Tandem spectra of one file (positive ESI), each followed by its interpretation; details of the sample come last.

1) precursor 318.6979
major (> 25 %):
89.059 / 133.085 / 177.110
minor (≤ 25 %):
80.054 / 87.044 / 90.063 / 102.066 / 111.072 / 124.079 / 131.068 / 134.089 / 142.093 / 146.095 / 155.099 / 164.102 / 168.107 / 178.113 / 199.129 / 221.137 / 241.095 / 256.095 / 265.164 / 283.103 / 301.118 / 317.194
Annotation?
By mass alone: 89.059 C4H9O2+, 87.044 C4H7O2+. Possible markers: 89.059 (polyethylene glycol unit). RT = 190 s

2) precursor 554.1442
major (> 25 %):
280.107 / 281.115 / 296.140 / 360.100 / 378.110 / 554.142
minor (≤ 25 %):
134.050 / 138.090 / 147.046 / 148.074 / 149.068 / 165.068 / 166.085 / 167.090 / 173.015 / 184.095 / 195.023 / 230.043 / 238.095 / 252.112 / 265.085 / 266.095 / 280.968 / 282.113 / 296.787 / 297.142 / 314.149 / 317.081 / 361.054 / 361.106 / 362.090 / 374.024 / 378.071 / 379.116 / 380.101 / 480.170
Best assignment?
C23H28N3O11S+; most likely C23H27N3O11S as [M+H]+. No structure assigned. RT = 184 s.
Annotated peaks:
- 138.090 C8H12NO+
- 148.074 C9H10NO+
- 166.085 C9H12NO2+
- 184.095 C9H14NO3+
- 238.095 C14H12N3O+
- 282.113 C14H20NO3S+
- 378.110 C17H20N3O5S+ (C6H8O6 lost)
- 554.142 C23H28N3O11S+ precursor

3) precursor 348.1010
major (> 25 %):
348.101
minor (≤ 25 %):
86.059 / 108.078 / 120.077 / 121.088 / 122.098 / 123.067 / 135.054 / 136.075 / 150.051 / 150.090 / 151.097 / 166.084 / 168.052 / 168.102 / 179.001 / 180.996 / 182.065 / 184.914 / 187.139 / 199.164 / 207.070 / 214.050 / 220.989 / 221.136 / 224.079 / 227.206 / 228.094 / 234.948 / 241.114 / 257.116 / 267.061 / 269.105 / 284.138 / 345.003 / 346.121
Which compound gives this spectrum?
Ion formula probably C16H18N3O4S+. RT = 180 s.
Ranked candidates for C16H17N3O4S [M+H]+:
- COc1c(C)cnc(CS(=O)(=O)c2nc3ccc(O)cc3[nH]2)c1C: 0.30
- something else: 0.70
Annotated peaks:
- 86.059 C4H8NO+
- 135.054 C7H7N2O+
- 136.075 C8H10NO+
- 150.051 C3H8N3O4+ (C13H10S lost)
- 150.090 C9H12NO+ (C7H6N2O3S lost)
- 166.084 C9H12NO2+ (C7H6N2O2S lost)
- 168.102 C9H14NO2+ (C7H4N2O2S lost)
- 224.079 C13H10N3O+ (C3H8O3S lost)
- 284.138 C16H18N3O2+ (O2S lost)
- 348.101 C16H18N3O4S+ precursor

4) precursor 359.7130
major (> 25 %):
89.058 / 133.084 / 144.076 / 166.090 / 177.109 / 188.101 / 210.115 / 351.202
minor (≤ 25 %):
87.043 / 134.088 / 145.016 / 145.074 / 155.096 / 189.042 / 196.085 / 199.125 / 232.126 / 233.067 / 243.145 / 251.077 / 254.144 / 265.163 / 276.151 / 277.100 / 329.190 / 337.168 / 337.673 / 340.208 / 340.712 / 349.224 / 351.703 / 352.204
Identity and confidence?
By mass alone: 89.058 C4H9O2+, 87.043 C4H7O2+. Possible markers: 89.058 (polyethylene glycol unit). RT = 195 s

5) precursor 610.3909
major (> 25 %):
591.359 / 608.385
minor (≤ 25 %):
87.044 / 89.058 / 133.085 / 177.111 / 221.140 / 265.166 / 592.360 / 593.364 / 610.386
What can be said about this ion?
Ion formula probably C26H58NO14+. The selected precursor is its M+2 isotope peak. RT = 188 s

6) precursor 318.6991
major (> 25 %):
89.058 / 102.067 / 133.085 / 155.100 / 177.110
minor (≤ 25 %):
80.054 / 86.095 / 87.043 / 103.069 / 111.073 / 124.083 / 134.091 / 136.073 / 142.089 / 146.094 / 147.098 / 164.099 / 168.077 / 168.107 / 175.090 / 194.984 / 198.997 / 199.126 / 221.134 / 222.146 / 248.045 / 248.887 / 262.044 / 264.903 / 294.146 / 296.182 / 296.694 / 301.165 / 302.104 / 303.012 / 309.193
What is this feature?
By mass alone: 89.058 C4H9O2+, 87.043 C4H7O2+. Possible markers: 89.058 (polyethylene glycol unit). RT = 192 s

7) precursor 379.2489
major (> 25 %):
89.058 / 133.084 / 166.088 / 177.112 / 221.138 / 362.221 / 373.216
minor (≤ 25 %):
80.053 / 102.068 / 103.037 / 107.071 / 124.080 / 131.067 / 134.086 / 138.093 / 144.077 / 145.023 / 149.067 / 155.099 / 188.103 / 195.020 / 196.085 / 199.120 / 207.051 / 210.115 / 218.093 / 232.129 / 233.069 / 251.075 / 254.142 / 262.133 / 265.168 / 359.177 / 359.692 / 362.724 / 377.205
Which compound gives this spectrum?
Ion formula probably C22H35O5+. This scan alone may not settle the call. RT = 198 s.
Annotated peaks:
- 107.071 C4H11O3+

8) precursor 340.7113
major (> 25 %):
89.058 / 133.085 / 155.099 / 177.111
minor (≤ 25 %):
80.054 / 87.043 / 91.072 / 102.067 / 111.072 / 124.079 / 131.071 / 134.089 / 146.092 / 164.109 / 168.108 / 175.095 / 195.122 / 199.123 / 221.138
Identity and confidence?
By mass alone: 89.058 C4H9O2+, 87.043 C4H7O2+. Possible markers: 89.058 (polyethylene glycol unit). RT = 194 s

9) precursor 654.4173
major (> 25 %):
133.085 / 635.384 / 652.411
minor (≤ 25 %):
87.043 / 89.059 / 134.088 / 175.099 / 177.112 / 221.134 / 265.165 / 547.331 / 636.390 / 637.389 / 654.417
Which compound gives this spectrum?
[M+NH4]+ of C28H58O15; best candidate, uncertain: HO-PEG14-OH, OCCOCCOCCOCCOCCOCCOCCOCCOCCOCCOCCOCCOCCOCCO. The selected precursor is its M+2 isotope peak. RT = 192 s

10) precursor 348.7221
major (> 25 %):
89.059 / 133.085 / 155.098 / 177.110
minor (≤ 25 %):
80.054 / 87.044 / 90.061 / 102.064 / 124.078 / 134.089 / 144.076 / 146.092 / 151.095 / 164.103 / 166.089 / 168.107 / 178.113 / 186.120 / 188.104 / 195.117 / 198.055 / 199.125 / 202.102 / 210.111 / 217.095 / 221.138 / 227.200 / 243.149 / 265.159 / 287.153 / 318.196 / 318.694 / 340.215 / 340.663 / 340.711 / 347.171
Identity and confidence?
By mass alone: 102.064 C3H8N3O+, 89.059 C4H9O2+. Possible markers: 89.059 (polyethylene glycol unit). RT = 195 s

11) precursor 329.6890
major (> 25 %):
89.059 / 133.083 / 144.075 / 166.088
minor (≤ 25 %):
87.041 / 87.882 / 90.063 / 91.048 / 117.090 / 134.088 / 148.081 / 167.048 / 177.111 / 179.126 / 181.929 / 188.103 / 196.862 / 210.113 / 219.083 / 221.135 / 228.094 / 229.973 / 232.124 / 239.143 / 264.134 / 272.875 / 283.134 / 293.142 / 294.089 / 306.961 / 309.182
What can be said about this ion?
By mass alone: 89.059 C4H9O2+. Possible markers: 89.059 (polyethylene glycol unit). RT = 191 s

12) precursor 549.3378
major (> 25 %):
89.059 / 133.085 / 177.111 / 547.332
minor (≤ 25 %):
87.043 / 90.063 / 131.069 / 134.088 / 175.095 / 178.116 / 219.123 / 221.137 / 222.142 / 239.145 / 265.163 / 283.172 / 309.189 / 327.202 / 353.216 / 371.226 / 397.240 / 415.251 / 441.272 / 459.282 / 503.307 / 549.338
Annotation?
By mass alone: 89.059 C4H9O2+, 87.043 C4H7O2+. Possible markers: 89.059 (polyethylene glycol unit). RT = 182 s

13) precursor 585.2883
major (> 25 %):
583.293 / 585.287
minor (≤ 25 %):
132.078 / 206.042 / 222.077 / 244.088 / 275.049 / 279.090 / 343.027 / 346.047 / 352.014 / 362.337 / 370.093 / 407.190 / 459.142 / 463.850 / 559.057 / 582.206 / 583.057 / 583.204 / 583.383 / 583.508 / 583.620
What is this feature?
Ion formula probably C24H50KO13+. This ion alone may not settle the call. RT = 181 s

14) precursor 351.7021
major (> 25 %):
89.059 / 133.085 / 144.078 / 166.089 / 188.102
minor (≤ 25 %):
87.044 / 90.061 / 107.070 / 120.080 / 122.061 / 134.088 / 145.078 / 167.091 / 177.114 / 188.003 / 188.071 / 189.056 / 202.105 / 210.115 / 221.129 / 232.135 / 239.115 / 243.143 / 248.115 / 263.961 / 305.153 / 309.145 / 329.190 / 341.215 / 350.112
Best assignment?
By mass alone: 89.059 C4H9O2+, 87.044 C4H7O2+. Possible markers: 89.059 (polyethylene glycol unit). RT = 195 s

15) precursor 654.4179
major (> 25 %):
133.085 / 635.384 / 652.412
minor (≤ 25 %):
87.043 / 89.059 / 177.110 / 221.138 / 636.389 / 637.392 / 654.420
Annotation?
Likely HO-PEG14-OH, OCCOCCOCCOCCOCCOCCOCCOCCOCCOCCOCCOCCOCCOCCO (C28H58O15, [M+NH4]+). The selected precursor is its M+2 isotope peak. RT = 190 s

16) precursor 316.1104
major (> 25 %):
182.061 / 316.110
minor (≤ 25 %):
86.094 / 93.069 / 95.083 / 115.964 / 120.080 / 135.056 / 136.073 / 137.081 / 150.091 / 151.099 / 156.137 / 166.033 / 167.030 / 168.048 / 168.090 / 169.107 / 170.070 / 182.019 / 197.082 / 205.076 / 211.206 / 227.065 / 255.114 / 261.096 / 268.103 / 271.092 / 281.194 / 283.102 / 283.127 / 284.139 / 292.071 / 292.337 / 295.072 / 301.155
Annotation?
Likely 5-O-Desmethyl Omeprazole Sulfide, COc1c(C)cnc(CSc2nc3ccc(O)cc3[nH]2)c1C (C16H17N3O2S, [M+H]+). RT = 180 s.
Ranked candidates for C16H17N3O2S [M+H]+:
- 5-O-Desmethyl Omeprazole Sulfide, COc1c(C)cnc(CSc2nc3ccc(O)cc3[nH]2)c1C: 0.70
- something else: 0.30
Annotated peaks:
- 93.069 C7H9+
- 120.080 C8H10N+ (C8H8N2O2S lost)
- 150.091 C9H12NO+ (C7H6N2OS lost)
- 168.048 C8H10NOS+ (C8H8N2O lost)
- 170.070 C10H8N3+ (C6H10O2S lost)
- 182.061 C9H12NOS+ (C7H6N2O lost)
- 205.076 C14H9N2+ (C2H9NO2S lost)
- 284.139 C16H18N3O2+ (S lost)
- 316.110 C16H18N3O2S+ precursor

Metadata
Source: Homo sapiens
Acquired on: maXis impact HD
Extract: 90% ethanol-water
Method: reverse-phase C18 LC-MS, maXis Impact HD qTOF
Material: stool (fecal swab)
Data set: American Gut Phase 1 - Metabolomics
Accession: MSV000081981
